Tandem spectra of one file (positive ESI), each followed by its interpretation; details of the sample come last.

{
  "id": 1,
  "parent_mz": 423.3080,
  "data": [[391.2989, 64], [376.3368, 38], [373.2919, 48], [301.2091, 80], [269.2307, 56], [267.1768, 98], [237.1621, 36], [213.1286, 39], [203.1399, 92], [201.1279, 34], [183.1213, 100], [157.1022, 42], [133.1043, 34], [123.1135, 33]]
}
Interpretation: Low-mass fragments fit 157.1022 C12H13+. No formula scored well. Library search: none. Observed at 424 s.

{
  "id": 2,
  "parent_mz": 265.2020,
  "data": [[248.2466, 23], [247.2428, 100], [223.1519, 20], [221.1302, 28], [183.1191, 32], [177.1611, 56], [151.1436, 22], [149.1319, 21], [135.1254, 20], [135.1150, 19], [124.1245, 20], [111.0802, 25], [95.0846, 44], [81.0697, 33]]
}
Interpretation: No formula scored well. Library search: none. Observed at 420 s.

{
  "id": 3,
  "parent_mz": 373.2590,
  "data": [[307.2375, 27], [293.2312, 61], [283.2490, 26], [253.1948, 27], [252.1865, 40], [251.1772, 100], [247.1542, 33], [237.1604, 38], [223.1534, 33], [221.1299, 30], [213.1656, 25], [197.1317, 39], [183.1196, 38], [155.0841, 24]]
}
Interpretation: No formula scored well. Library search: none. Observed at 421 s.

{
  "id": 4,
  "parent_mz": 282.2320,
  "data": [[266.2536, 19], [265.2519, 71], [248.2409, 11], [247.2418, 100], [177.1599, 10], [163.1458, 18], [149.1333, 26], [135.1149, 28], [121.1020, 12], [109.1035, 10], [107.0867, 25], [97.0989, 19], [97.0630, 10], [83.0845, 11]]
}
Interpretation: No formula scored well. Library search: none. Observed at 419 s.

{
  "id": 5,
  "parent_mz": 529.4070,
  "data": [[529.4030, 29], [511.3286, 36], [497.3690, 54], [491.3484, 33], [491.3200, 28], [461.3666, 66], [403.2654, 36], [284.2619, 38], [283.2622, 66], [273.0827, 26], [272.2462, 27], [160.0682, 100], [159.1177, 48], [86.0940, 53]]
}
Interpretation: Low-mass fragments fit 159.1177 C12H15+. No formula scored well. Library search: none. Observed at 417 s.

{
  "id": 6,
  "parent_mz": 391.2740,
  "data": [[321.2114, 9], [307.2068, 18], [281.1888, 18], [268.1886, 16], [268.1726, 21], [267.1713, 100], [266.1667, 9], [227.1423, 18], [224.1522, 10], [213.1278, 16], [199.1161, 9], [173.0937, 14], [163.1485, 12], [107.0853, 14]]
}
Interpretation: Low-mass fragments fit 163.1485 C12H19+, 107.0853 C8H11+. No formula scored well. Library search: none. Observed at 417 s.

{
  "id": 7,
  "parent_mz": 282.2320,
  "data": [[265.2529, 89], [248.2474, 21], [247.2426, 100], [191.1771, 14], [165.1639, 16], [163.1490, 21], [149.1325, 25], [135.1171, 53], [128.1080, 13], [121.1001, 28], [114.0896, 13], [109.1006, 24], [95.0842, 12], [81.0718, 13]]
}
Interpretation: No formula scored well. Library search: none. Observed at 420 s.

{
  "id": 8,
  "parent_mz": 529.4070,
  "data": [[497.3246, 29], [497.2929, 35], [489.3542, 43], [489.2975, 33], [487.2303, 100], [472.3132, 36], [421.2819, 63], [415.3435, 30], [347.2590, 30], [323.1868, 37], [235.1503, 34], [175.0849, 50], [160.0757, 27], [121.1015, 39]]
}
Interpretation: Low-mass fragments fit 121.1015 C9H13+. No formula scored well. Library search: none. Observed at 415 s.

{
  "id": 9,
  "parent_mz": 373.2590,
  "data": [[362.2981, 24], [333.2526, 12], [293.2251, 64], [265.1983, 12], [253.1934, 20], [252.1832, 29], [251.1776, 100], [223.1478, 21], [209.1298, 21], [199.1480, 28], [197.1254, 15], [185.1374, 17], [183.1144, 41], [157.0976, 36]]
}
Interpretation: Low-mass fragments fit 157.0976 C7H13N2O2+. No formula scored well. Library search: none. Observed at 424 s.

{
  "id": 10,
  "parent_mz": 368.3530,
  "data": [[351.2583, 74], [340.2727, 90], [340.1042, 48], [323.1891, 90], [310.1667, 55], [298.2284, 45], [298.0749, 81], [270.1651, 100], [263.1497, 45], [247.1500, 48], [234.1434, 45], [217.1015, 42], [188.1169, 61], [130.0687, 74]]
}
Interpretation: Best ion formula, uncertain: C23H46NO2+. This scan alone may not settle the call. Observed at 428 s.

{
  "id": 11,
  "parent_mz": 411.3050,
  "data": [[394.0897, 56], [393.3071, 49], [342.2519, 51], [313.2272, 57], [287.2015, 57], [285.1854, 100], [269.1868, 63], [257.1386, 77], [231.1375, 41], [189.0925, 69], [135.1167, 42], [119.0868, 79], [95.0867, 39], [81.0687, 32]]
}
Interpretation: Low-mass fragments fit 135.1167 C10H15+. No formula scored well. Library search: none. Observed at 413 s.

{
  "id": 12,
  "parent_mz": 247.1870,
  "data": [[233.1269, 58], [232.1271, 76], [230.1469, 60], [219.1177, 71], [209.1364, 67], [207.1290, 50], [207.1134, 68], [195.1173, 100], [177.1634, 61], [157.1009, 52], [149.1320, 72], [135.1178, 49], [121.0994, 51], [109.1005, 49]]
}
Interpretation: No formula scored well. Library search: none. Observed at 420 s.

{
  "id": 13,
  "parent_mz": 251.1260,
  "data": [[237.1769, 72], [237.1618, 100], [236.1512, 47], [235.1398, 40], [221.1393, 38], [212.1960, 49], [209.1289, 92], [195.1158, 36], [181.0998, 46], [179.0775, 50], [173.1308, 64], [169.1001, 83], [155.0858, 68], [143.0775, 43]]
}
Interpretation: No formula scored well. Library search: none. Observed at 416 s.

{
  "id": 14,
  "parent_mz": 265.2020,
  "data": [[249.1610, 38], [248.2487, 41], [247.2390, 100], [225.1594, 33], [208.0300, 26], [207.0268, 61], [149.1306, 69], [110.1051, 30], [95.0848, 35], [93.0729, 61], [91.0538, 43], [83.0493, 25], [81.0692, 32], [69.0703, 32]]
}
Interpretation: No formula scored well. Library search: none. Observed at 418 s.

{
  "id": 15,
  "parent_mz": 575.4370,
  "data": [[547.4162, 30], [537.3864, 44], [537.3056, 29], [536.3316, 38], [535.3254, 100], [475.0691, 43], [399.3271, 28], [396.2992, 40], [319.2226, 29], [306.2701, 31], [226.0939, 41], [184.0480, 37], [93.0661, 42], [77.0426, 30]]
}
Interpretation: No formula scored well. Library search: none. Observed at 412 s.

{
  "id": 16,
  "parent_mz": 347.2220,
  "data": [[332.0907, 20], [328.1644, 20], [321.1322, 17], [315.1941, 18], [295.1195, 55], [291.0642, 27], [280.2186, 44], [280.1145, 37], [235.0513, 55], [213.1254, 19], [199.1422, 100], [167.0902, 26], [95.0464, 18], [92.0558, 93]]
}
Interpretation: Best ion formula, uncertain: C21H31O4+. This scan alone may not settle the call. Much of the strong signal is not assigned to this ion. Observed at 409 s.

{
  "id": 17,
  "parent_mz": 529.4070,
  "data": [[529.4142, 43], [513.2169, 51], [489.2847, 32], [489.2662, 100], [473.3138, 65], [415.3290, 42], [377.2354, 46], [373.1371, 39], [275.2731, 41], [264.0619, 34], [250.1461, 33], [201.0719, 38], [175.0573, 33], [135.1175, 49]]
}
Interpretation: Low-mass fragments fit 135.1175 C10H15+. No formula scored well. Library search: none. Observed at 416 s.

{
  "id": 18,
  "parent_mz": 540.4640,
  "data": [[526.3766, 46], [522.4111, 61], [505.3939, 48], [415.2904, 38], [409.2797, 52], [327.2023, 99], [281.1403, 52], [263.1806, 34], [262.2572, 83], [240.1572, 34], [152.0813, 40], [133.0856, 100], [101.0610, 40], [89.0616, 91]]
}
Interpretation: Best ion formula, uncertain: C32H62NO5+. Observed at 426 s.

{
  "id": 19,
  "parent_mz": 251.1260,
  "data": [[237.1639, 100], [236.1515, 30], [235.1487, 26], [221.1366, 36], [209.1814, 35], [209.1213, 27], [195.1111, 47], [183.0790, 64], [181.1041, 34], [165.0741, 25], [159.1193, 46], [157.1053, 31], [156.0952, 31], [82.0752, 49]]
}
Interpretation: No formula scored well. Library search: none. Observed at 416 s.

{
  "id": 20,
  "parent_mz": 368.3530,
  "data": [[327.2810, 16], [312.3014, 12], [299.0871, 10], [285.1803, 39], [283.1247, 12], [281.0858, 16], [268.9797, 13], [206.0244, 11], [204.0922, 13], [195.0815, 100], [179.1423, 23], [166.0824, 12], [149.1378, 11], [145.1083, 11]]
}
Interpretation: Best ion formula, uncertain: C23H46NO2+. Observed at 427 s.

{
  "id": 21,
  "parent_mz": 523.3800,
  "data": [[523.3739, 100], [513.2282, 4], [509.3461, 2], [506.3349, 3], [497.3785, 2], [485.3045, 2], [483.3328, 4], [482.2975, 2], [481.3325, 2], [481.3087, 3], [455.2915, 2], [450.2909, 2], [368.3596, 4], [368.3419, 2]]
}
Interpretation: Losses from the precursor: C3H6 to 481.3325. No formula scored well. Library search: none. Observed at 417 s.

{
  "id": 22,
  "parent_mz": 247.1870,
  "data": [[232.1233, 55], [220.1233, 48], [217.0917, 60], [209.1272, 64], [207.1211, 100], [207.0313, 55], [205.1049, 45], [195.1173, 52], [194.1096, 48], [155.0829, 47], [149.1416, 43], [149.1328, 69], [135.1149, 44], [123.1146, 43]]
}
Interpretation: No formula scored well. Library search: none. Observed at 418 s.

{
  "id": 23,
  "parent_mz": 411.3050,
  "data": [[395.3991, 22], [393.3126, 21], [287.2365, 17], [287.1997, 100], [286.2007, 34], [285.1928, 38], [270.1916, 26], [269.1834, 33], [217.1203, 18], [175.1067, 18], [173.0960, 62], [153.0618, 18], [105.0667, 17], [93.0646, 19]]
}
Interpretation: No formula scored well. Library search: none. Observed at 411 s.

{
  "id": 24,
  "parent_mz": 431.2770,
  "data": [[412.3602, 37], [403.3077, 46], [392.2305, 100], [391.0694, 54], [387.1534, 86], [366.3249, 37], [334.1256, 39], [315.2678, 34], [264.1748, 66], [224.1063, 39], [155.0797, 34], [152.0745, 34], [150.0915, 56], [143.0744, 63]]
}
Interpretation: Low-mass fragments fit 150.0915 C9H12NO+. No formula scored well. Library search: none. Observed at 414 s.

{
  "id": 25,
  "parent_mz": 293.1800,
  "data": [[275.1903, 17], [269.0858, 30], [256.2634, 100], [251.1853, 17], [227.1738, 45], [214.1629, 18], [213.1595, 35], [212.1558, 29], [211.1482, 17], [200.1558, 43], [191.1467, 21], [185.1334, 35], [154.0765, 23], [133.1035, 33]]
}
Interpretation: No formula scored well. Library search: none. Observed at 418 s.

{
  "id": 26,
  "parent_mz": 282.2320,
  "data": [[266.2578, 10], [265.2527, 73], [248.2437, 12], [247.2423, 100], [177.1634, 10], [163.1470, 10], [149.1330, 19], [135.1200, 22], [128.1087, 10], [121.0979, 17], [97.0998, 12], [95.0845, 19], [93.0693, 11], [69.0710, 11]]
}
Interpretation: No formula scored well. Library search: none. Observed at 418 s.

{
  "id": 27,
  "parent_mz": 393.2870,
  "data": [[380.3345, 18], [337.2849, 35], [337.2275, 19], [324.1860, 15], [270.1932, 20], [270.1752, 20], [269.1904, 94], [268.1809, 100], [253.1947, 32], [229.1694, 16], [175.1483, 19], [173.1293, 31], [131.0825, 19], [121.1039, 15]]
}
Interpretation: Ranked ion formulas (unconfirmed): C21H37N4O3+ (score 0.13, explains 50%). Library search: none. Observed at 422 s.

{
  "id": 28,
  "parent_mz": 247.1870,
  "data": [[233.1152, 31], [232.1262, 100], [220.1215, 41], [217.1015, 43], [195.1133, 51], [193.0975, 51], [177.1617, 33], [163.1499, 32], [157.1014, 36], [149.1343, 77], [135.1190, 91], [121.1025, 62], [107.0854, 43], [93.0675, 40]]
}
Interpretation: No formula scored well. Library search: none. Observed at 420 s.

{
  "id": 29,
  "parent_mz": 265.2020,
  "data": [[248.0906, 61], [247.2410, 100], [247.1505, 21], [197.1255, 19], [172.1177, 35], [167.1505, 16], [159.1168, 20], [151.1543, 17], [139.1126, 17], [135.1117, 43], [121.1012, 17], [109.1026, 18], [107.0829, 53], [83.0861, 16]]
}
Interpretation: No formula scored well. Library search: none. Observed at 419 s.

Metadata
Source: Lecanicillium psalliotae
Mass spectrometer: Xevo TQ MS
Medium: coffee
Strain: H35
Project: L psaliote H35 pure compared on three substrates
Tags: Hyperparasite fungi
